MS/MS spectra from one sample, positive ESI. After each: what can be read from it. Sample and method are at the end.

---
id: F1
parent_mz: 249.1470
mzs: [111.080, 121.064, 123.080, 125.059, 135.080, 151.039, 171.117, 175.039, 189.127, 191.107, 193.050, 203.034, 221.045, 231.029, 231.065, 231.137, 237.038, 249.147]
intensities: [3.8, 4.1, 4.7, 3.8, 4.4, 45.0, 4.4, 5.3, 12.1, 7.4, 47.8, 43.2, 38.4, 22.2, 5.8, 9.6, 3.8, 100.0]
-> Precursor loses H2O to 231.137. Fragments with one fitting formula: 171.117 C13H15+, 135.080 C9H11O+, 125.059 C7H9O2+, 123.080 C8H11O+, 121.064 C8H9O+, 111.080 C7H11O+. It comes off at 3.2 min.

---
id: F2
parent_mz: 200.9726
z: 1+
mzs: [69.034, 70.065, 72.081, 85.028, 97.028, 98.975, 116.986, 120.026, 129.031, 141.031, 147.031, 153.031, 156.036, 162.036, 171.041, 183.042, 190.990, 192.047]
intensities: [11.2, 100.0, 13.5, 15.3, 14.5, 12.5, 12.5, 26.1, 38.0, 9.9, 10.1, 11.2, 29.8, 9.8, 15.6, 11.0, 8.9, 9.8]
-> Reads as calcium adduct ion (CaC8H3NO3+). This scan alone may not settle the call. Estimated probability 0.91. It comes off at 0.3 min.

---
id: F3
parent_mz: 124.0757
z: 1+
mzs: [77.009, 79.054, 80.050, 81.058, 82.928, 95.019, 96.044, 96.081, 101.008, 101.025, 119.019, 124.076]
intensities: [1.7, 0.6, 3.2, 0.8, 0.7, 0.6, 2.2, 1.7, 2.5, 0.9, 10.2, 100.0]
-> C7H10NO+; most likely C7H9NO as [M+H]+. No structure assigned. It comes off at 0.3 min.

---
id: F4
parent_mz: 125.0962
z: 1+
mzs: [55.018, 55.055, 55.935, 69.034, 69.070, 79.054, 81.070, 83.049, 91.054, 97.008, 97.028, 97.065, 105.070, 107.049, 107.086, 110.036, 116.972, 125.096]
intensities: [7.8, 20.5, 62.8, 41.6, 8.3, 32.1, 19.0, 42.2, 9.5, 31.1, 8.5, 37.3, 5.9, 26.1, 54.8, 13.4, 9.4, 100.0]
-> C8H13O+; most likely C8H12O as [M+H]+. No structure assigned. Estimated probability 0.72. It comes off at 0.8 min.
Ranked candidates for C8H12O [M+H]+: 3,6-dimethylcyclohex-3-en-1-one, CC1=CCC(C)C(=O)C1 4% | 4,5-dimethylcyclohex-3-en-1-one, CC1=CCC(=O)CC1C 4% | 3,5-Dimethyl-2-cyclohexen-1-one, CC1=CC(=O)CC(C)C1 3% | not listed 89%
Assigned peaks: 55.018 = C3H3O+ loss of C5H10 | 55.055 = C4H7+ loss of C4H6O | 69.034 = C4H5O+ loss of C4H8 | 69.070 = C5H9+ loss of C3H4O | 79.054 = C6H7+ loss of C2H6O | 81.070 = C6H9+ loss of C2H4O | 83.049 = C5H7O+ loss of C3H6 | 91.054 = C7H7+ loss of CH6O | 97.065 = C6H9O+ loss of C2H4 | 107.086 = C8H11+ loss of H2O | 125.096 = C8H13O+ (precursor)

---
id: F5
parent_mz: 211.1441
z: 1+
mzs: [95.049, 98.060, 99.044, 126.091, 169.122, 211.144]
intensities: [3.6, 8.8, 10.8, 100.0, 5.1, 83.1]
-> Tentatively 1-[3-(2-oxopyrrolidin-1-yl)propyl]pyrrolidin-2-one, O=C1CCCN1CCCN1CCCC1=O (C11H18N2O2, [M+H]+). Estimated probability 0.60. It comes off at 1.9 min.
Ranked candidates for C11H18N2O2 [M+H]+: 1-[3-(2-oxopyrrolidin-1-yl)propyl]pyrrolidin-2-one, O=C1CCCN1CCCN1CCCC1=O 60% | not listed 40%
Assigned peaks: 98.060 = C5H8NO+ | 99.044 = C5H7O2+ | 126.091 = C7H12NO+ loss of C4H7NO | 169.122 = C10H17O2+ loss of CH2N2 | 211.144 = C11H19N2O2+ (precursor)

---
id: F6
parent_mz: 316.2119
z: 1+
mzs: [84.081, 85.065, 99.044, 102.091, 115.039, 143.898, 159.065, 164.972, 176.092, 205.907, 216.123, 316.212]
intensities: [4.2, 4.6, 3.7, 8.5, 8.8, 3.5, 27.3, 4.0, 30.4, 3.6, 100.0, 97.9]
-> Tentatively COC(=O)CCC(=O)OCCN1C(C)(C)CC(O)CC1(C)C (C16H29NO5, [M+H]+). Estimated probability 0.65. It comes off at 1.1 min.
Ranked candidates for C16H29NO5 [M+H]+: COC(=O)CCC(=O)OCCN1C(C)(C)CC(O)CC1(C)C 65% | C=C(CC(=O)OC)OOCCN1C(C)(C)CC(O)CC1(C)C 6% | COC(=O)CCC(=O)OCCN1C(C)(C)CCC(O)C1(C)C 3% | not listed 26%
Assigned peaks: 84.081 = C5H10N+ | 85.065 = C5H9O+ | 102.091 = C5H12NO+ | 115.039 = C5H7O3+ | 159.065 = C7H11O4+ | 176.092 = C7H14NO4+ | 216.123 = C10H18NO4+ | 316.212 = C16H30NO5+ (precursor)

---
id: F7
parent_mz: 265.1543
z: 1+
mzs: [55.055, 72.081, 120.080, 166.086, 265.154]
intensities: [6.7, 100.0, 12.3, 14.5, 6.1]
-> Likely Valylphenylalanine, CC(C)C(N)C(=O)NC(Cc1ccccc1)C(=O)O or a close isomer (C14H20N2O3, [M+H]+). Likely class: Carboxylic acids and derivatives. Estimated probability 0.77. It comes off at 1.9 min.
Ranked candidates for C14H20N2O3 [M+H]+: Valylphenylalanine, CC(C)C(N)C(=O)NC(Cc1ccccc1)C(=O)O 77% | not listed 23%
Assigned peaks: 55.055 = C4H7+ | 72.081 = C4H10N+ | 120.080 = C8H10N+ | 166.086 = C9H12NO2+ loss of C5H9NO | 265.154 = C14H21N2O3+ (precursor)

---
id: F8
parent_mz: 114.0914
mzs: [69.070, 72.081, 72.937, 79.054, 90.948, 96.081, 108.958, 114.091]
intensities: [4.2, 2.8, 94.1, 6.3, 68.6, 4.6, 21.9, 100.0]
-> Best ion formula, uncertain: C6H12NO+. Some main peaks are unassigned, so the spectrum may be mixed. It comes off at 0.9 min.

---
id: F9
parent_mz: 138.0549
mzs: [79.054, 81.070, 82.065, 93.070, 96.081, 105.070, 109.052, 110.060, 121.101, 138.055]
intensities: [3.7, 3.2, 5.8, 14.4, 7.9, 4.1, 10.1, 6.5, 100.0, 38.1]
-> The ion is C7H8NO2+. It comes off at 0.6 min.

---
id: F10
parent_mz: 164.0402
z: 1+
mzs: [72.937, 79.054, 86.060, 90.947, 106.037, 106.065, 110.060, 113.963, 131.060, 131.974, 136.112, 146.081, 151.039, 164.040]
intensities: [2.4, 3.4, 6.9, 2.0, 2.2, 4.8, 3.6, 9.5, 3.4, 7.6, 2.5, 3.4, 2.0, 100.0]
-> Fragments with one fitting formula: 131.060 C8H7N2+. It comes off at 3.0 min.

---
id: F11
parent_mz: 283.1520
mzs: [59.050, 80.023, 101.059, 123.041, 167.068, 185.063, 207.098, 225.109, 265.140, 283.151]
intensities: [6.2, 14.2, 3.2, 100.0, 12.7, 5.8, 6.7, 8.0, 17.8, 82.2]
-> Best ion formula, uncertain: C13H24NaO5+. This scan alone may not settle the call. Estimated probability 0.76. It comes off at 2.9 min.
Assigned peaks: 59.050 = C3H7O+ | 123.041 = C5H8NaO2+ | 167.068 = C7H12NaO3+ | 207.098 = C10H16NaO3+ loss of C3H8O2 | 225.109 = C10H18NaO4+ loss of C3H6O | 283.151 = C13H24NaO5+ (precursor)

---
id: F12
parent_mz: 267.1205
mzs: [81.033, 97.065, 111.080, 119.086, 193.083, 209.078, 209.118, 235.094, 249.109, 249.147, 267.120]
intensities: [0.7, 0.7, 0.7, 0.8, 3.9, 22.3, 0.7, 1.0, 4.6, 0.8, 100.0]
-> C12H20NaO5+; most likely C12H20O5 as [M+Na]+. No structure assigned. Estimated probability 0.89. It comes off at 3.4 min.
Assigned peaks: 193.083 = C9H14NaO3+ loss of C3H6O2 | 209.078 = C9H14NaO4+ loss of C3H6O | 235.094 = C11H16NaO4+ loss of CH4O | 249.109 = C12H18NaO4+ loss of H2O | 267.120 = C12H20NaO5+ (precursor)

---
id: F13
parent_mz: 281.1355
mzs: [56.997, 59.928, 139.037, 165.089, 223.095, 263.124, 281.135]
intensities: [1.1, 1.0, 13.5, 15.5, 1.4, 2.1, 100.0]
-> C13H22NaO5+; most likely C13H22O5 as [M+Na]+. No structure assigned. Estimated probability 0.72. It comes off at 2.8 min.
Assigned peaks: 56.997 = C2HO2+ | 139.037 = C5H8NaO3+ | 165.089 = C8H14NaO2+ | 223.095 = C10H16NaO4+ loss of C3H6O | 281.135 = C13H22NaO5+ (precursor)

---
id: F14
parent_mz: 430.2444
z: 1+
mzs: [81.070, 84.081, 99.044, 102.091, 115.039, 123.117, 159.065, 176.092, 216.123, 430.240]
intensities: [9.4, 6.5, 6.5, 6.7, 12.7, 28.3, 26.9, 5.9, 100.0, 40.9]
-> Likely COC(=O)CCC(=O)OCCN1C(C)(C)CC(OC(=O)CCC(=O)OC)CC1(C)C (C21H35NO8, [M+H]+). Likely class: Carboxylic acids and derivatives. Estimated probability 0.78. It comes off at 3.2 min.
Ranked candidates for C21H35NO8 [M+H]+: COC(=O)CCC(=O)OCCN1C(C)(C)CC(OC(=O)CCC(=O)OC)CC1(C)C 78% | not listed 22%
Assigned peaks: 81.070 = C6H9+ | 84.081 = C5H10N+ tetrahydropyridinium (piperidine type) | 99.044 = C5H7O2+ | 102.091 = C5H12NO+ | 115.039 = C5H7O3+ | 123.117 = C9H15+ | 159.065 = C7H11O4+ | 176.092 = C7H14NO4+ | 216.123 = C10H18NO4+ | 430.240 = C21H36NO8+ (precursor)

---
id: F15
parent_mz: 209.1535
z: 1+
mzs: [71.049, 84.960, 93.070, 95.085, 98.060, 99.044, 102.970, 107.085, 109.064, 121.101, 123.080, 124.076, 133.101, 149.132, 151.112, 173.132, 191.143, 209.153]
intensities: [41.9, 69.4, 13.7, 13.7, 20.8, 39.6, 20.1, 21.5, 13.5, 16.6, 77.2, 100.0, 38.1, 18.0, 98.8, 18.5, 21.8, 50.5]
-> C13H21O2+; most likely C13H20O2 as [M+H]+. No structure assigned. Estimated probability 0.71. It comes off at 3.0 min.
Ranked candidates for C13H20O2 [M+H]+: CC(=O)C=CC12OC1(C)CCCC2(C)C 11% | not listed 89%
Assigned peaks: 71.049 = C4H7O+ | 93.070 = C7H9+ | 95.085 = C7H11+ | 99.044 = C5H7O2+ | 107.085 = C8H11+ | 109.064 = C7H9O+ | 123.080 = C8H11O+ loss of C5H10O | 149.132 = C11H17+ loss of C2H4O2 | 151.112 = C10H15O+ loss of C3H6O | 173.132 = C13H17+ loss of 2 H2O | 191.143 = C13H19O+ loss of H2O | 209.153 = C13H21O2+ (precursor)

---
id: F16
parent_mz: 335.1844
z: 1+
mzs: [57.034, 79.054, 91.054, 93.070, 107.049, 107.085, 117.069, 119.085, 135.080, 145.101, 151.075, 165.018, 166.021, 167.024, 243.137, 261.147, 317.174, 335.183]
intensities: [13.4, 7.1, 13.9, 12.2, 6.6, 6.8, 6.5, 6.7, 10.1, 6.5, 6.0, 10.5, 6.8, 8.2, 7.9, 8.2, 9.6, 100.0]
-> Precursor loses H2O to 317.174. Fragments with one fitting formula: 145.101 C11H13+, 135.080 C9H11O+, 119.085 C9H11+, 117.069 C9H9+, 107.085 C8H11+, 107.049 C7H7O+, 93.070 C7H9+, 91.054 C7H7+, 79.054 C6H7+, 57.034 C3H5O+. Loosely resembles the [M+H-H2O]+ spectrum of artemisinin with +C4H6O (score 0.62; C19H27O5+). It comes off at 4.0 min.

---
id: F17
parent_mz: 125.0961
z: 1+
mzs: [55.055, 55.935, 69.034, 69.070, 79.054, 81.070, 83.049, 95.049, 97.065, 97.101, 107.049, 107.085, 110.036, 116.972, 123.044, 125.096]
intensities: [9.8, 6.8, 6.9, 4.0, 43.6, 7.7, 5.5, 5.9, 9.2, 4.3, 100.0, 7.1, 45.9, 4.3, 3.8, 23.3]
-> C8H13O+; most likely C8H12O as [M+H]+. No structure assigned. It comes off at 3.3 min.

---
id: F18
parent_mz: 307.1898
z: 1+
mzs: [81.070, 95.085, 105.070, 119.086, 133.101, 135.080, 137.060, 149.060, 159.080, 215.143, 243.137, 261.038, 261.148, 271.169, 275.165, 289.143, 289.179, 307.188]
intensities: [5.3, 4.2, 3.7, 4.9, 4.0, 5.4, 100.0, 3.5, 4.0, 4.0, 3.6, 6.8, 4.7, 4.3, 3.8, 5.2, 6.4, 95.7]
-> Formula candidates: C18H27O4+ 0.89. If C18H27O4+: fragment formulas: 289.179 C18H25O3+, 271.169 C18H23O2+, 261.148 C16H21O3+, 159.080 C11H11O+, 137.060 C8H9O2+, 135.080 C9H11O+, 119.086 C9H11+, 95.085 C7H11+, 81.070 C6H9+. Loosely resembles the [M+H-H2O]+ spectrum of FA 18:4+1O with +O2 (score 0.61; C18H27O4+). It comes off at 4.0 min.

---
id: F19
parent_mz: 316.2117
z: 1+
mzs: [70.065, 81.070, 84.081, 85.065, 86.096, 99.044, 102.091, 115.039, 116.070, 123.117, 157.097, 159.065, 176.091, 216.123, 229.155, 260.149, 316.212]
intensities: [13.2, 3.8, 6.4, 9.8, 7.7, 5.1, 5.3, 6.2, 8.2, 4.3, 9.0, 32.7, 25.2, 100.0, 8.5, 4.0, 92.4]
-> Tentatively COC(=O)CCC(=O)OCCN1C(C)(C)CC(O)CC1(C)C (C16H29NO5, [M+H]+). Estimated probability 0.63. It comes off at 1.4 min.
Ranked candidates for C16H29NO5 [M+H]+: COC(=O)CCC(=O)OCCN1C(C)(C)CC(O)CC1(C)C 63% | C=C(CC(=O)OC)OOCCN1C(C)(C)CC(O)CC1(C)C 6% | COC(=O)CCC(=O)OCCN1C(C)(C)CCC(O)C1(C)C 3% | not listed 28%
Assigned peaks: 70.065 = C4H8N+ | 84.081 = C5H10N+ | 85.065 = C5H9O+ | 86.096 = C5H12N+ | 99.044 = C5H7O2+ | 102.091 = C5H12NO+ | 115.039 = C5H7O3+ | 116.070 = C5H10NO2+ | 123.117 = C9H15+ | 159.065 = C7H11O4+ | 176.091 = C7H14NO4+ | 216.123 = C10H18NO4+ | 260.149 = C12H22NO5+ loss of C4H8 | 316.212 = C16H30NO5+ (precursor)

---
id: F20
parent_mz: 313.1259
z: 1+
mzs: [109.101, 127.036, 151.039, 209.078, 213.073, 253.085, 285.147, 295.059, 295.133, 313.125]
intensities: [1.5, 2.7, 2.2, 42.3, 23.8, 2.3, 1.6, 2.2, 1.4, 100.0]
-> Tentatively COC(=O)CC(C)OC(=O)CC(C)OC(=O)CC(C)O (C13H22O7, [M+Na]+). Estimated probability 0.59. It comes off at 3.7 min.
Ranked candidates for C13H22O7 [M+Na]+: COC(=O)CC(C)OC(=O)CC(C)OC(=O)CC(C)O 59% | not listed 41%
Assigned peaks: 127.036 = C4H8NaO3+ | 151.039 = C8H7O3+ | 209.078 = C9H14NaO4+ | 213.073 = C8H14NaO5+ | 313.125 = C13H22NaO7+ (precursor)

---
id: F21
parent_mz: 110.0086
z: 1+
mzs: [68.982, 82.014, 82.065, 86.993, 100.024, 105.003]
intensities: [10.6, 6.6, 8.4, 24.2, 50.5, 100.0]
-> Reads as magnesium adduct ion (MgC3H4NO2+). Estimated probability 0.96. It comes off at 0.3 min.

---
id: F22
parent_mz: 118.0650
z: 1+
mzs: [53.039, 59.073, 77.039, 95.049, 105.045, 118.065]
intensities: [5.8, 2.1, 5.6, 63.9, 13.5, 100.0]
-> Best ion formula, uncertain: C8H8N+. It comes off at 3.4 min.

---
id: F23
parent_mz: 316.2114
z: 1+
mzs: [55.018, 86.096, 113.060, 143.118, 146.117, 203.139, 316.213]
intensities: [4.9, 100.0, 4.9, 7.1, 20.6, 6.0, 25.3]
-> C16H30NO5+; most likely C16H29NO5 as [M+H]+. No structure assigned. This scan alone may not settle the call. Estimated probability 0.84. It comes off at 3.1 min.
Ranked candidates for C16H29NO5 [M+H]+: CC(C)CC(NC(=O)CCCCCCCCC(=O)O)C(=O)O (in silico) 8% | CCC(C)C(NC(=O)CCCCCCCCC(=O)O)C(=O)O (in silico) 4% | not listed 88%
Assigned peaks: 55.018 = C3H3O+ | 86.096 = C5H12N+ | 113.060 = C6H9O2+ | 146.117 = C7H16NO2+ | 316.213 = C16H30NO5+ (precursor)

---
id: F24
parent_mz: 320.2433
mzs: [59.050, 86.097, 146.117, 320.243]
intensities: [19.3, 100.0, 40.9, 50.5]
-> Best ion formula, uncertain: C16H34NO5+. This ion alone may not settle the call. Estimated probability 0.69. It comes off at 2.6 min.
Assigned peaks: 59.050 = C3H7O+ | 86.097 = C5H12N+ | 146.117 = C7H16NO2+ | 320.243 = C16H34NO5+ (precursor)

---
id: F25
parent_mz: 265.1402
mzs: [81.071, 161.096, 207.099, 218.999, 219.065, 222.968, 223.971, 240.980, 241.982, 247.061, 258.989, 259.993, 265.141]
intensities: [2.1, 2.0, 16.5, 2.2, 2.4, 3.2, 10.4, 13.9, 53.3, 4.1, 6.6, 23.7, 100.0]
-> Best ion formula, uncertain: C13H22NaO4+. This scan alone may not settle the call. It comes off at 2.7 min.

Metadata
Source given for the study: environmental samples
Instrument: Q Exactive
Method: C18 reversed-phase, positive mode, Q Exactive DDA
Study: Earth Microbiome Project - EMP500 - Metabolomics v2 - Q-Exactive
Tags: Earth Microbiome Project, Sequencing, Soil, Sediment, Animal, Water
